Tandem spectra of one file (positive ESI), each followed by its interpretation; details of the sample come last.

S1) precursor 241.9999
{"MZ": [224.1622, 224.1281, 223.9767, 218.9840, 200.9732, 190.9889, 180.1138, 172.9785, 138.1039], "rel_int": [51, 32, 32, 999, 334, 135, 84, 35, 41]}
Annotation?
Reads as inorganic or metal-containing ion. (p = 0.80). It comes off at 54 s.

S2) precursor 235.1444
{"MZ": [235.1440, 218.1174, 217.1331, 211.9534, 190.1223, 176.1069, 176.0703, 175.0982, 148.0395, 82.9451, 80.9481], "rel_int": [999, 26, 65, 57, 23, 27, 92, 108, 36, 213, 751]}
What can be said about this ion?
Best ion formula, uncertain: C13H19N2O2+. This ion alone may not settle the call. It comes off at 58 s.

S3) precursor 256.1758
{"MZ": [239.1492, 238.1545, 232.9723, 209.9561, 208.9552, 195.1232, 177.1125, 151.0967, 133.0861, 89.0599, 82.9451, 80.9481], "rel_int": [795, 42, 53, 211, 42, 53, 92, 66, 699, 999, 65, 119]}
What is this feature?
[M+NH4]+ of C10H22O6, probably pentaethylene glycol, OCCOCCOCCOCCOCCO. Class: Organooxygen compounds. (p = 0.90). It comes off at 60 s.
Possible structures for C10H22O6 [M+NH4]+ (probability): pentaethylene glycol, OCCOCCOCCOCCOCCO, p=0.90 | other, p=0.10
Peak formulas, by exact mass: 89.0599 C4H9O2+ (*CCOCCO) | 133.0861 C6H13O3+ (*CCOCCOCCO) | 151.0967 C6H15O4+ (*OCCOCCOCCO) | 177.1125 C8H17O4+ (*CCOCCOCCOCCO) | 195.1232 C8H19O5+ (*OCCOCCOCCOCCO) | 239.1492 C10H23O6+

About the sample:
Source given for the study: Ocean Environmental Samples
Instrument: Q Exactive
Study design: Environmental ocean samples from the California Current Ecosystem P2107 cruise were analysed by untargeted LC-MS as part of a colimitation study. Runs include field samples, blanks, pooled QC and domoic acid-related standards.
Method: Q Exactive
Study: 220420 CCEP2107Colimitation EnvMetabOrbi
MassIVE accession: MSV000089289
